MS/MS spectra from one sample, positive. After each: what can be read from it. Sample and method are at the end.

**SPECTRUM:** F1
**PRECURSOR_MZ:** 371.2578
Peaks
71.0855: 13 (C5H11+)
83.0492: 3
101.0596: 36 (C5H9O2+)
111.0439: 58 (C6H7O2+)
129.0545: 100 (C6H9O3+)
130.0580: 3
147.0649: 84
148.0684: 3
241.1797: 3
259.1904: 5
//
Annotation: Best ion formula, uncertain: C24H35O3+. This spectrum alone may not be enough to confirm it. Confidence 0.70. The spectrum may be mixed. RT 15.2 min. Collision energy 25.
Chance of each structure for C24H34O3 [M+H]+: 3-oxochola-4,6-dien-24-oate, CC(CCC(=O)O)C1CCC2C3C=CC4=CC(=O)CCC4(C)C3CCC12C, p=36% | CC(CCC(=O)O)C1CCC2C3C=CC4=CCCC(=O)C4(C)C3CCC12C, p=4% | none of these, p=60%

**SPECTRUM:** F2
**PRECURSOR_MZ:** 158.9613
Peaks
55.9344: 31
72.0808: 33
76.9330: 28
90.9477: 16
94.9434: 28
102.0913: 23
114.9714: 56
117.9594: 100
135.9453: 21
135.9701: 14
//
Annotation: Reads as inorganic or metal-containing ion. Confidence 0.80. RT 15.2 min. Collision energy 25.

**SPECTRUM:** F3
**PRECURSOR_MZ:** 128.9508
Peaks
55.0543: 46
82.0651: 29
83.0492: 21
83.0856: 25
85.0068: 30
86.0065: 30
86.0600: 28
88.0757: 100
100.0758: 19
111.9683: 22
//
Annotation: Formula: undetermined. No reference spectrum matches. RT 15.2 min. Collision energy 25.

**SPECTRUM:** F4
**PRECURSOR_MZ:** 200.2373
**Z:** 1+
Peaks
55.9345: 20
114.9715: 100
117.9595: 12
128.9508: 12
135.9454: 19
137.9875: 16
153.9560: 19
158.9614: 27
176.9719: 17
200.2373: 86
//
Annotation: Best ion formula, uncertain: C13H30N+. This spectrum alone may not be enough to confirm it. Much of the strong signal is not assigned to this ion. RT 15.3 min. Collision energy 25.

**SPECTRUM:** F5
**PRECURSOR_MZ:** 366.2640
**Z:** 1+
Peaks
81.0699: 6 (C6H9+)
85.0284: 43 (C4H5O2+)
89.9599: 5
95.0856: 5 (C7H11+)
121.1009: 5 (C9H13+)
157.0497: 6 (C7H9O4+)
168.8940: 4
202.0777: 12
215.0704: 5
366.2642: 100 (precursor)
//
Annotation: Best ion formula, uncertain: C21H36NO4+. Confidence 0.56. RT 15.1 min. Collision energy 25.

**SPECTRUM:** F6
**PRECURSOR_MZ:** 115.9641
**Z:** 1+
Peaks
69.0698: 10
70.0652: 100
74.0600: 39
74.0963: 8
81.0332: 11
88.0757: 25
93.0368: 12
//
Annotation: Formula: undetermined. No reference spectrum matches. RT 15.3 min. Collision energy 25.

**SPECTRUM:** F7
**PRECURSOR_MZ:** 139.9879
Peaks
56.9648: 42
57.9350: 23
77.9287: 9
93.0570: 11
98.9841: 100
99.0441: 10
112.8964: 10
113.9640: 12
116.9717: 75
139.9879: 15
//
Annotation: Reads as inorganic or metal-containing ion. Confidence 0.80. RT 15.2 min. Collision energy 25.

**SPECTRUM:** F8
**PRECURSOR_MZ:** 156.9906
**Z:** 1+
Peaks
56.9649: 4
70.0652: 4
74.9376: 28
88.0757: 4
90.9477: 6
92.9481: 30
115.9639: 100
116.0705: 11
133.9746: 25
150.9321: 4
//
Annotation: Reads as inorganic or metal-containing ion. Confidence 0.80. RT 15.1 min. Collision energy 25.

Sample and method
Species: Homo sapiens
Acquired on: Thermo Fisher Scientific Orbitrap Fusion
This injection: material: infant stool; clinical group: maternal vitamin D deficient (25-D <20 ng/mL); extract: methanol; sample source: Infant Stool MS Ionization; vitamin d status: Low; chromatography: Reversed phase; Phenomenex Luna C18 (100 mm x 1 mm, 3-micron, 100 angstrom Pore)
Dataset: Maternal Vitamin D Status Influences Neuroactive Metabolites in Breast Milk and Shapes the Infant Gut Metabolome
